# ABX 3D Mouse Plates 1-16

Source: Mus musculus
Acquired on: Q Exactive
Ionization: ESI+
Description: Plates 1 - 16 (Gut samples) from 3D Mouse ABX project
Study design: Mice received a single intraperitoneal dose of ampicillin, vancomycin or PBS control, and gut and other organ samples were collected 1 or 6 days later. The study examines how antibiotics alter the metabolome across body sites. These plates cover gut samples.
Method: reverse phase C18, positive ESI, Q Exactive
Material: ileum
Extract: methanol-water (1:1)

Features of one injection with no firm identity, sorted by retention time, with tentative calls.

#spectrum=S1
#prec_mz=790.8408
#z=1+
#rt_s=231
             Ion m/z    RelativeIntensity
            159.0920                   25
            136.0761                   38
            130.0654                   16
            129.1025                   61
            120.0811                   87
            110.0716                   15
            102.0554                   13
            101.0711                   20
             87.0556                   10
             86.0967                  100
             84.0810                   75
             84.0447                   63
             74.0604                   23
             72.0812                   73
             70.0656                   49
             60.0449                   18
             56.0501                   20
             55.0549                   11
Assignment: Low-mass fragments fit 159.0920 C10H11N2+, 136.0761 C8H10NO+, 130.0654 C9H8N+, 129.1025 C6H13N2O+, 120.0811 C8H10N+, 110.0716 C5H8N3+, 102.0554 C4H8NO2+, 101.0711 C4H9N2O+, 87.0556 C3H7N2O+, 86.0967 C5H12N+, 84.0810 C5H10N+, 84.0447 C4H6NO+, 74.0604 C3H8NO+, 72.0812 C4H10N+, 70.0656 C4H8N+, 60.0449 C2H6NO+, 56.0501 C3H6N+, 55.0549 C4H7+. Possible markers: 159.0920 (tryptophan immonium), 136.0761 (tyrosine immonium), 130.0654 (indole methylene).

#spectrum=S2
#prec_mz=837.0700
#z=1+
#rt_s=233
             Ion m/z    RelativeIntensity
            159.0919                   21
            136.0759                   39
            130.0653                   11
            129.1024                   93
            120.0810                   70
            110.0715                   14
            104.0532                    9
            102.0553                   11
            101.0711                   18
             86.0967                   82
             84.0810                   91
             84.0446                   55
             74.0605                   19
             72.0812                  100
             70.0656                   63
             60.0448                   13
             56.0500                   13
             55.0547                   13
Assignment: Low-mass fragments fit 159.0919 C10H11N2+, 136.0759 C8H10NO+, 130.0653 C9H8N+, 129.1024 C6H13N2O+, 120.0810 C8H10N+, 110.0715 C5H8N3+, 102.0553 C4H8NO2+, 101.0711 C4H9N2O+, 86.0967 C5H12N+, 84.0810 C5H10N+, 84.0446 C4H6NO+, 74.0605 C3H8NO+, 72.0812 C4H10N+, 70.0656 C4H8N+, 60.0448 C2H6NO+, 56.0500 C3H6N+, 55.0547 C4H7+. Possible markers: 159.0919 (tryptophan immonium), 136.0759 (tyrosine immonium), 120.0810 (phenylalanine immonium).

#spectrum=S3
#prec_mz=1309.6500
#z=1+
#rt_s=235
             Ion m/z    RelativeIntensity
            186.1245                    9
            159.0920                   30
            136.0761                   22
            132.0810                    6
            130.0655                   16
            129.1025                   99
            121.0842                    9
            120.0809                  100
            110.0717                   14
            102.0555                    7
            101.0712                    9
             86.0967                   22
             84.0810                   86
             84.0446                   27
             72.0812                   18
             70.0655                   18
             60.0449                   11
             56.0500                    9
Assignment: Tentative composition C65H89N12O17+.
Fragment ions: 186.1245 C8H16N3O2+; 159.0920 C10H11N2+; 136.0761 C8H10NO+; 132.0810 C9H10N+; 130.0655 C9H8N+; 129.1025 C6H13N2O+; 120.0809 C8H10N+; 110.0717 C5H8N3+; 102.0555 C4H8NO2+; 101.0712 C4H9N2O+; 86.0967 C5H12N+; 84.0810 C5H10N+; 84.0446 C4H6NO+; 72.0812 C4H10N+; 70.0655 C4H8N+; 60.0449 C2H6NO+; 56.0500 C3H6N+

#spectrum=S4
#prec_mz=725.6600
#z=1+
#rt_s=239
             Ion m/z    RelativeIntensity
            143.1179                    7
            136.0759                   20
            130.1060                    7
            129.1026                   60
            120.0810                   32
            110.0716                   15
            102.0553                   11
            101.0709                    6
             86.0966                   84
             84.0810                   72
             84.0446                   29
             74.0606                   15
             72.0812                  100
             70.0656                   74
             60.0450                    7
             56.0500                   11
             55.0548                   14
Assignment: Low-mass fragments fit 143.1179 C7H15N2O+, 136.0759 C8H10NO+, 129.1026 C6H13N2O+, 120.0810 C8H10N+, 110.0716 C5H8N3+, 102.0553 C4H8NO2+, 101.0709 C4H9N2O+, 86.0966 C5H12N+, 84.0810 C5H10N+, 84.0446 C4H6NO+, 74.0606 C3H8NO+, 72.0812 C4H10N+, 70.0656 C4H8N+, 60.0450 C2H6NO+, 56.0500 C3H6N+, 55.0548 C4H7+. Possible markers: 136.0759 (tyrosine immonium), 120.0810 (phenylalanine immonium), 110.0716 (histidine immonium).

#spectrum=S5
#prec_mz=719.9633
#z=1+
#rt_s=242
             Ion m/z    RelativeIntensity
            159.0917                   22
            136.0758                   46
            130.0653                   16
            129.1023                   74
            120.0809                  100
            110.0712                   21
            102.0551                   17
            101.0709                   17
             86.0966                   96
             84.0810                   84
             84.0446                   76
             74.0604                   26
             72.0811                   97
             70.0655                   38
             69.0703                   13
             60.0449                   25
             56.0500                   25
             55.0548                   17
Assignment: Low-mass fragments fit 159.0917 C10H11N2+, 136.0758 C8H10NO+, 130.0653 C9H8N+, 129.1023 C6H13N2O+, 120.0809 C8H10N+, 110.0712 C5H8N3+, 102.0551 C4H8NO2+, 101.0709 C4H9N2O+, 86.0966 C5H12N+, 84.0810 C5H10N+, 84.0446 C4H6NO+, 74.0604 C3H8NO+, 72.0811 C4H10N+, 70.0655 C4H8N+, 69.0703 C5H9+, 60.0449 C2H6NO+, 56.0500 C3H6N+, 55.0548 C4H7+. Possible markers: 159.0917 (tryptophan immonium), 136.0758 (tyrosine immonium), 130.0653 (indole methylene).

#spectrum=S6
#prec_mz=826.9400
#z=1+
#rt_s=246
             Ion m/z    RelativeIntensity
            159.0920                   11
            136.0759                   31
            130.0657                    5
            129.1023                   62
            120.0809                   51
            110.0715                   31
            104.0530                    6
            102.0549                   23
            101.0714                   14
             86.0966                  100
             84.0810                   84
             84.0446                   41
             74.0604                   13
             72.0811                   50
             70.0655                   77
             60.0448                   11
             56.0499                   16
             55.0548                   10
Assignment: Low-mass fragments fit 159.0920 C10H11N2+, 136.0759 C8H10NO+, 130.0657 C9H8N+, 129.1023 C6H13N2O+, 120.0809 C8H10N+, 110.0715 C5H8N3+, 102.0549 C4H8NO2+, 101.0714 C4H9N2O+, 86.0966 C5H12N+, 84.0810 C5H10N+, 84.0446 C4H6NO+, 74.0604 C3H8NO+, 72.0811 C4H10N+, 70.0655 C4H8N+, 60.0448 C2H6NO+, 56.0499 C3H6N+, 55.0548 C4H7+. Possible markers: 136.0759 (tyrosine immonium), 120.0809 (phenylalanine immonium), 110.0715 (histidine immonium).

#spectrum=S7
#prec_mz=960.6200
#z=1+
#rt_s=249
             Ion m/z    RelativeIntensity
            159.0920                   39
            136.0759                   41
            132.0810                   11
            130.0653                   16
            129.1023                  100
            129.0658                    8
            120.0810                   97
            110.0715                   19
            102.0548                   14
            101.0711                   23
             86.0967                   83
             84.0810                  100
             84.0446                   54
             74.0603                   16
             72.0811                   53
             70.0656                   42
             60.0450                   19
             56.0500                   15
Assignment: Low-mass fragments fit 159.0920 C10H11N2+, 136.0759 C8H10NO+, 132.0810 C9H10N+, 130.0653 C9H8N+, 129.1023 C6H13N2O+, 129.0658 C5H9N2O2+, 120.0810 C8H10N+, 110.0715 C5H8N3+, 102.0548 C4H8NO2+, 101.0711 C4H9N2O+, 86.0967 C5H12N+, 84.0810 C5H10N+, 84.0446 C4H6NO+, 74.0603 C3H8NO+, 72.0811 C4H10N+, 70.0656 C4H8N+, 60.0450 C2H6NO+, 56.0500 C3H6N+. Possible markers: 159.0920 (tryptophan immonium), 136.0759 (tyrosine immonium), 130.0653 (indole methylene).

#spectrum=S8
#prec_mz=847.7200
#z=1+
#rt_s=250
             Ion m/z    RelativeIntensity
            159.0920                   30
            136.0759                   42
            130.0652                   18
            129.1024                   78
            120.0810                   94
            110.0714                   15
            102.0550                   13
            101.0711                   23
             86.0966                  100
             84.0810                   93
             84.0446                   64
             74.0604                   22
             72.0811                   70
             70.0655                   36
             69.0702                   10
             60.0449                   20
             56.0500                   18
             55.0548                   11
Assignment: Low-mass fragments fit 159.0920 C10H11N2+, 136.0759 C8H10NO+, 130.0652 C9H8N+, 129.1024 C6H13N2O+, 120.0810 C8H10N+, 110.0714 C5H8N3+, 102.0550 C4H8NO2+, 101.0711 C4H9N2O+, 86.0966 C5H12N+, 84.0810 C5H10N+, 84.0446 C4H6NO+, 74.0604 C3H8NO+, 72.0811 C4H10N+, 70.0655 C4H8N+, 69.0702 C5H9+, 60.0449 C2H6NO+, 56.0500 C3H6N+, 55.0548 C4H7+. Possible markers: 159.0920 (tryptophan immonium), 136.0759 (tyrosine immonium), 130.0652 (indole methylene).

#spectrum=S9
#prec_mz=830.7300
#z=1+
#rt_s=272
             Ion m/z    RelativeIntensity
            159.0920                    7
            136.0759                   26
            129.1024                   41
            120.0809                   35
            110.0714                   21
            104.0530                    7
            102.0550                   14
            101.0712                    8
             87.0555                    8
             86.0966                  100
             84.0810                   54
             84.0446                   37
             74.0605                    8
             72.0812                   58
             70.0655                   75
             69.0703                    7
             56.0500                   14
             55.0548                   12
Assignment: Low-mass fragments fit 159.0920 C10H11N2+, 136.0759 C8H10NO+, 129.1024 C6H13N2O+, 120.0809 C8H10N+, 110.0714 C5H8N3+, 102.0550 C4H8NO2+, 101.0712 C4H9N2O+, 87.0555 C3H7N2O+, 86.0966 C5H12N+, 84.0810 C5H10N+, 84.0446 C4H6NO+, 74.0605 C3H8NO+, 72.0812 C4H10N+, 70.0655 C4H8N+, 69.0703 C5H9+, 56.0500 C3H6N+, 55.0548 C4H7+. Possible markers: 136.0759 (tyrosine immonium), 120.0809 (phenylalanine immonium), 110.0714 (histidine immonium).

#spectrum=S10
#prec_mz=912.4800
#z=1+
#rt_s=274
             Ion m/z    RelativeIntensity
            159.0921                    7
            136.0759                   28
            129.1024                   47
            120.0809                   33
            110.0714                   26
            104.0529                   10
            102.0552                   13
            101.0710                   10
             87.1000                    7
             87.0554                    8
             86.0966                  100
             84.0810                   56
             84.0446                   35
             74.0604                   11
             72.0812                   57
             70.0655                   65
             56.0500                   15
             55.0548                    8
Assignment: Low-mass fragments fit 159.0921 C10H11N2+, 136.0759 C8H10NO+, 129.1024 C6H13N2O+, 120.0809 C8H10N+, 110.0714 C5H8N3+, 102.0552 C4H8NO2+, 101.0710 C4H9N2O+, 87.0554 C3H7N2O+, 86.0966 C5H12N+, 84.0810 C5H10N+, 84.0446 C4H6NO+, 74.0604 C3H8NO+, 72.0812 C4H10N+, 70.0655 C4H8N+, 56.0500 C3H6N+, 55.0548 C4H7+. Possible markers: 136.0759 (tyrosine immonium), 120.0809 (phenylalanine immonium), 110.0714 (histidine immonium).

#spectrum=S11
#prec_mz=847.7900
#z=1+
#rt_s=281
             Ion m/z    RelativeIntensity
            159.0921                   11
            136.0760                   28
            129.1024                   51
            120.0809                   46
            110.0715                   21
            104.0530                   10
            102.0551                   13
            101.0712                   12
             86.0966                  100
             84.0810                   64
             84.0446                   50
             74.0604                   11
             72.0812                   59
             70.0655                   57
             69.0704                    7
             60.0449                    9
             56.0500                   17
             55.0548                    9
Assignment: Low-mass fragments fit 159.0921 C10H11N2+, 136.0760 C8H10NO+, 129.1024 C6H13N2O+, 120.0809 C8H10N+, 110.0715 C5H8N3+, 102.0551 C4H8NO2+, 101.0712 C4H9N2O+, 86.0966 C5H12N+, 84.0810 C5H10N+, 84.0446 C4H6NO+, 74.0604 C3H8NO+, 72.0812 C4H10N+, 70.0655 C4H8N+, 69.0704 C5H9+, 60.0449 C2H6NO+, 56.0500 C3H6N+, 55.0548 C4H7+. Possible markers: 136.0760 (tyrosine immonium), 120.0809 (phenylalanine immonium), 110.0715 (histidine immonium).

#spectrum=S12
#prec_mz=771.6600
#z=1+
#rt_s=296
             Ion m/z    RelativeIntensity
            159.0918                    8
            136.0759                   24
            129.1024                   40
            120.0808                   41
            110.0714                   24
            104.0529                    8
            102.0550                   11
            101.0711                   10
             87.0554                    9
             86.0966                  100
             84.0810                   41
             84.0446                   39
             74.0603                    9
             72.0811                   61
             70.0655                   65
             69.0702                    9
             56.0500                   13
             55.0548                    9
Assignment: Low-mass fragments fit 159.0918 C10H11N2+, 136.0759 C8H10NO+, 129.1024 C6H13N2O+, 120.0808 C8H10N+, 110.0714 C5H8N3+, 102.0550 C4H8NO2+, 101.0711 C4H9N2O+, 87.0554 C3H7N2O+, 86.0966 C5H12N+, 84.0810 C5H10N+, 84.0446 C4H6NO+, 74.0603 C3H8NO+, 72.0811 C4H10N+, 70.0655 C4H8N+, 69.0702 C5H9+, 56.0500 C3H6N+, 55.0548 C4H7+. Possible markers: 136.0759 (tyrosine immonium), 120.0808 (phenylalanine immonium), 110.0714 (histidine immonium).

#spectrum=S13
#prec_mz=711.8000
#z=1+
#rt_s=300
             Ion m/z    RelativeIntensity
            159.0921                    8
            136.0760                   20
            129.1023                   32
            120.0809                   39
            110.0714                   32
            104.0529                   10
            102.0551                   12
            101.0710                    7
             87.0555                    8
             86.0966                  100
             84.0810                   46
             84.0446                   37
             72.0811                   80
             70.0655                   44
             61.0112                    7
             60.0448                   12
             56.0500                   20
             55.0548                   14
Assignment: Low-mass fragments fit 159.0921 C10H11N2+, 136.0760 C8H10NO+, 129.1023 C6H13N2O+, 120.0809 C8H10N+, 110.0714 C5H8N3+, 102.0551 C4H8NO2+, 101.0710 C4H9N2O+, 87.0555 C3H7N2O+, 86.0966 C5H12N+, 84.0810 C5H10N+, 84.0446 C4H6NO+, 72.0811 C4H10N+, 70.0655 C4H8N+, 60.0448 C2H6NO+, 56.0500 C3H6N+, 55.0548 C4H7+. Possible markers: 136.0760 (tyrosine immonium), 120.0809 (phenylalanine immonium), 110.0714 (histidine immonium).

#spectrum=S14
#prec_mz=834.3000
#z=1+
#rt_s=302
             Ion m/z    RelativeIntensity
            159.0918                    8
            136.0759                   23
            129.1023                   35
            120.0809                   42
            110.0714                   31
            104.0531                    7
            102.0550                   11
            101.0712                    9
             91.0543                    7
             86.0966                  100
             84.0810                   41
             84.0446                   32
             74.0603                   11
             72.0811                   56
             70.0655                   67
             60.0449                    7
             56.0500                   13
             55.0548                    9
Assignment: Low-mass fragments fit 159.0918 C10H11N2+, 136.0759 C8H10NO+, 129.1023 C6H13N2O+, 120.0809 C8H10N+, 110.0714 C5H8N3+, 102.0550 C4H8NO2+, 101.0712 C4H9N2O+, 91.0543 C7H7+, 86.0966 C5H12N+, 84.0810 C5H10N+, 84.0446 C4H6NO+, 74.0603 C3H8NO+, 72.0811 C4H10N+, 70.0655 C4H8N+, 60.0449 C2H6NO+, 56.0500 C3H6N+, 55.0548 C4H7+. Possible markers: 136.0759 (tyrosine immonium), 120.0809 (phenylalanine immonium), 110.0714 (histidine immonium).

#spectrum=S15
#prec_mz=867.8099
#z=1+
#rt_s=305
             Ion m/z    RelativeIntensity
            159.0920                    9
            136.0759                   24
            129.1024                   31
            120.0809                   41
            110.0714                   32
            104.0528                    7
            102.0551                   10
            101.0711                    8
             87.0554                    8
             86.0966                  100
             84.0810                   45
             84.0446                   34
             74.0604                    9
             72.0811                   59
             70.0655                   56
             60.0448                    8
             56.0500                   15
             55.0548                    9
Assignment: Low-mass fragments fit 159.0920 C10H11N2+, 136.0759 C8H10NO+, 129.1024 C6H13N2O+, 120.0809 C8H10N+, 110.0714 C5H8N3+, 102.0551 C4H8NO2+, 101.0711 C4H9N2O+, 87.0554 C3H7N2O+, 86.0966 C5H12N+, 84.0810 C5H10N+, 84.0446 C4H6NO+, 74.0604 C3H8NO+, 72.0811 C4H10N+, 70.0655 C4H8N+, 60.0448 C2H6NO+, 56.0500 C3H6N+, 55.0548 C4H7+. Possible markers: 136.0759 (tyrosine immonium), 120.0809 (phenylalanine immonium), 110.0714 (histidine immonium).

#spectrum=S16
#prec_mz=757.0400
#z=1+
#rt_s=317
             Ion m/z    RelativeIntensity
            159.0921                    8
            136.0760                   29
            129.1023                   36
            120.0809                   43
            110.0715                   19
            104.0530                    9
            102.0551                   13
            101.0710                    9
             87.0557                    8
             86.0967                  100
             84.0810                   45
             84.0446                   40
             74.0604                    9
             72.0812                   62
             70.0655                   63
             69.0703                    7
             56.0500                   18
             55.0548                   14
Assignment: Low-mass fragments fit 159.0921 C10H11N2+, 136.0760 C8H10NO+, 129.1023 C6H13N2O+, 120.0809 C8H10N+, 110.0715 C5H8N3+, 102.0551 C4H8NO2+, 101.0710 C4H9N2O+, 87.0557 C3H7N2O+, 86.0967 C5H12N+, 84.0810 C5H10N+, 84.0446 C4H6NO+, 74.0604 C3H8NO+, 72.0812 C4H10N+, 70.0655 C4H8N+, 69.0703 C5H9+, 56.0500 C3H6N+, 55.0548 C4H7+. Possible markers: 136.0760 (tyrosine immonium), 120.0809 (phenylalanine immonium), 110.0715 (histidine immonium).

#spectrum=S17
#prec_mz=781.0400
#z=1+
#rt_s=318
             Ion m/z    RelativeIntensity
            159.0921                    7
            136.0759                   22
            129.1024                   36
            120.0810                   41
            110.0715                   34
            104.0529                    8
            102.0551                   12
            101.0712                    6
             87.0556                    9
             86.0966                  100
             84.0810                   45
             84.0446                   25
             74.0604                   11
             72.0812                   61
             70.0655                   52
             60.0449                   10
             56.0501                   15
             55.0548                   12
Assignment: Low-mass fragments fit 159.0921 C10H11N2+, 136.0759 C8H10NO+, 129.1024 C6H13N2O+, 120.0810 C8H10N+, 110.0715 C5H8N3+, 102.0551 C4H8NO2+, 101.0712 C4H9N2O+, 87.0556 C3H7N2O+, 86.0966 C5H12N+, 84.0810 C5H10N+, 84.0446 C4H6NO+, 74.0604 C3H8NO+, 72.0812 C4H10N+, 70.0655 C4H8N+, 60.0449 C2H6NO+, 56.0501 C3H6N+, 55.0548 C4H7+. Possible markers: 136.0759 (tyrosine immonium), 120.0810 (phenylalanine immonium), 110.0715 (histidine immonium).

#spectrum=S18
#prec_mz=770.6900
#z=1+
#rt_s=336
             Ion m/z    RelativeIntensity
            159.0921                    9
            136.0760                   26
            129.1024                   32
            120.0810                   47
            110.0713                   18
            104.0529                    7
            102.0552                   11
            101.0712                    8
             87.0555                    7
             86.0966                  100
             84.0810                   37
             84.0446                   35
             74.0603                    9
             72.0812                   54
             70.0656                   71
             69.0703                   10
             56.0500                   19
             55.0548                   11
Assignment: Low-mass fragments fit 159.0921 C10H11N2+, 136.0760 C8H10NO+, 129.1024 C6H13N2O+, 120.0810 C8H10N+, 110.0713 C5H8N3+, 102.0552 C4H8NO2+, 101.0712 C4H9N2O+, 87.0555 C3H7N2O+, 86.0966 C5H12N+, 84.0810 C5H10N+, 84.0446 C4H6NO+, 74.0603 C3H8NO+, 72.0812 C4H10N+, 70.0656 C4H8N+, 69.0703 C5H9+, 56.0500 C3H6N+, 55.0548 C4H7+. Possible markers: 136.0760 (tyrosine immonium), 120.0810 (phenylalanine immonium), 110.0713 (histidine immonium).

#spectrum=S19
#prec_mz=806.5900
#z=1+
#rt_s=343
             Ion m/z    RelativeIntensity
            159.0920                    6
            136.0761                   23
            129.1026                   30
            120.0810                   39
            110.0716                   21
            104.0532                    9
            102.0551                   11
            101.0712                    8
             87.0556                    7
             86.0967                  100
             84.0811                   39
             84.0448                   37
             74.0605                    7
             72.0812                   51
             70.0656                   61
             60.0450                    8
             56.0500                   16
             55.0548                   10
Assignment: Low-mass fragments fit 159.0920 C10H11N2+, 136.0761 C8H10NO+, 129.1026 C6H13N2O+, 120.0810 C8H10N+, 110.0716 C5H8N3+, 102.0551 C4H8NO2+, 101.0712 C4H9N2O+, 87.0556 C3H7N2O+, 86.0967 C5H12N+, 84.0811 C5H10N+, 84.0448 C4H6NO+, 74.0605 C3H8NO+, 72.0812 C4H10N+, 70.0656 C4H8N+, 60.0450 C2H6NO+, 56.0500 C3H6N+, 55.0548 C4H7+. Possible markers: 136.0761 (tyrosine immonium), 120.0810 (phenylalanine immonium), 110.0716 (histidine immonium).

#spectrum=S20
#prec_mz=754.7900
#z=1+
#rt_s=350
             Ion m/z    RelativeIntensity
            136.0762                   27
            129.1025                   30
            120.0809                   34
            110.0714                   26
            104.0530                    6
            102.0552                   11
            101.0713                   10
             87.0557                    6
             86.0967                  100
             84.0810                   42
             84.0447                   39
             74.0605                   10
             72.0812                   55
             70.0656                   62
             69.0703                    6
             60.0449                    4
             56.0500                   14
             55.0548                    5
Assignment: Low-mass fragments fit 136.0762 C8H10NO+, 129.1025 C6H13N2O+, 120.0809 C8H10N+, 110.0714 C5H8N3+, 102.0552 C4H8NO2+, 101.0713 C4H9N2O+, 87.0557 C3H7N2O+, 86.0967 C5H12N+, 84.0810 C5H10N+, 84.0447 C4H6NO+, 74.0605 C3H8NO+, 72.0812 C4H10N+, 70.0656 C4H8N+, 69.0703 C5H9+, 56.0500 C3H6N+, 55.0548 C4H7+. Possible markers: 136.0762 (tyrosine immonium), 120.0809 (phenylalanine immonium), 110.0714 (histidine immonium).

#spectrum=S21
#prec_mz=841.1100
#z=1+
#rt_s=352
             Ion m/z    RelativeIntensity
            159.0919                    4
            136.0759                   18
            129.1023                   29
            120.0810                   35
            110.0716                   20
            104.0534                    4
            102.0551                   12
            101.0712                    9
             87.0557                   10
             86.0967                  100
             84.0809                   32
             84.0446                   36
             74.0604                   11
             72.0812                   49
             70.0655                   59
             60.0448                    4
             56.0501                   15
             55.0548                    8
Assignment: Low-mass fragments fit 136.0759 C8H10NO+, 129.1023 C6H13N2O+, 120.0810 C8H10N+, 110.0716 C5H8N3+, 102.0551 C4H8NO2+, 101.0712 C4H9N2O+, 87.0557 C3H7N2O+, 86.0967 C5H12N+, 84.0809 C5H10N+, 84.0446 C4H6NO+, 74.0604 C3H8NO+, 72.0812 C4H10N+, 70.0655 C4H8N+, 56.0501 C3H6N+, 55.0548 C4H7+. Possible markers: 136.0759 (tyrosine immonium), 120.0810 (phenylalanine immonium), 110.0716 (histidine immonium).

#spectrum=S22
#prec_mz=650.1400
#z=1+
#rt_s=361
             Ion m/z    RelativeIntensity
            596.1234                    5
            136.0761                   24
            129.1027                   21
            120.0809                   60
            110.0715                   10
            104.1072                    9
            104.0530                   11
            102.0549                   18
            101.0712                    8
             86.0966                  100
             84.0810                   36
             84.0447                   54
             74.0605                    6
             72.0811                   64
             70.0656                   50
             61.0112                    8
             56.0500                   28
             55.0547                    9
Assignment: Low-mass fragments fit 136.0761 C8H10NO+, 129.1027 C6H13N2O+, 120.0809 C8H10N+, 110.0715 C5H8N3+, 104.1072 C5H14NO+, 102.0549 C4H8NO2+, 101.0712 C4H9N2O+, 86.0966 C5H12N+, 84.0810 C5H10N+, 84.0447 C4H6NO+, 74.0605 C3H8NO+, 72.0811 C4H10N+, 70.0656 C4H8N+, 56.0500 C3H6N+, 55.0547 C4H7+. Possible markers: 136.0761 (tyrosine immonium), 120.0809 (phenylalanine immonium), 86.0966 (leucine or isoleucine immonium).

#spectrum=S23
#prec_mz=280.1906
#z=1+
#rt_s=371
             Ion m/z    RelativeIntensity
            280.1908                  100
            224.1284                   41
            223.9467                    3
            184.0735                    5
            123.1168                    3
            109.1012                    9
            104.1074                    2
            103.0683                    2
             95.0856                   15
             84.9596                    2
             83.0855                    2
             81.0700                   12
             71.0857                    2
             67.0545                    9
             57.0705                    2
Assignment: Ion formula C16H26NO3+; adduct and structure open. This scan alone may not settle the call.
Fragment ions: 280.1908 C16H26NO3+ (precursor); 224.1284 C12H18NO3+ (C4H8 lost); 123.1168 C9H15+ (C7H11NO3 lost); 109.1012 C8H13+ (C8H13NO3 lost); 104.1074 C5H14NO+ (C11H12O2 lost); 95.0856 C7H11+ (C9H15NO3 lost); 83.0855 C6H11+ (C10H15NO3 lost); 81.0700 C6H9+ (C10H17NO3 lost); 71.0857 C5H11+; 67.0545 C5H7+; 57.0705 C4H9+

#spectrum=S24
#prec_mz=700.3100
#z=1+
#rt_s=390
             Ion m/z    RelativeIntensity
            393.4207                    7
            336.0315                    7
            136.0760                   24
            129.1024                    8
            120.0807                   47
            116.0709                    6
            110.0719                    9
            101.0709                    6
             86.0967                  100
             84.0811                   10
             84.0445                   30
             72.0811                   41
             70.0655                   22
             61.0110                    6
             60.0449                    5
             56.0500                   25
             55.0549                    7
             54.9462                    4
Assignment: Low-mass fragments fit 136.0760 C8H10NO+, 129.1024 C6H13N2O+, 120.0807 C8H10N+, 116.0709 C5H10NO2+, 101.0709 C4H9N2O+, 86.0967 C5H12N+, 84.0811 C5H10N+, 84.0445 C4H6NO+, 72.0811 C4H10N+, 70.0655 C4H8N+, 60.0449 C2H6NO+, 56.0500 C3H6N+, 55.0549 C4H7+. Possible markers: 136.0760 (tyrosine immonium), 120.0807 (phenylalanine immonium), 86.0967 (leucine or isoleucine immonium).

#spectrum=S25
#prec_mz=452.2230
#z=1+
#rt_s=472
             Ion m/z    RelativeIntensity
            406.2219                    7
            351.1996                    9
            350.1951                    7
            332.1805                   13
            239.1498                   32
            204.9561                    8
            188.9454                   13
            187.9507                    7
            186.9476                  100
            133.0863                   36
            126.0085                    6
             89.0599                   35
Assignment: Low-mass fragments fit 133.0863 C6H13O3+, 89.0599 C4H9O2+. Possible markers: 133.0863 (polyethylene glycol unit), 89.0599 (polyethylene glycol unit).

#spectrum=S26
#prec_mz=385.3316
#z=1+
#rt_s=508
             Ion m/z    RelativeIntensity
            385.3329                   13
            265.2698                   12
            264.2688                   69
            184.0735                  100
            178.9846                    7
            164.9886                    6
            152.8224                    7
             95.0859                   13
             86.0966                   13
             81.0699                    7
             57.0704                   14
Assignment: Low-mass fragments fit 95.0859 C7H11+, 86.0966 C5H12N+, 81.0699 C6H9+, 57.0704 C4H9+.
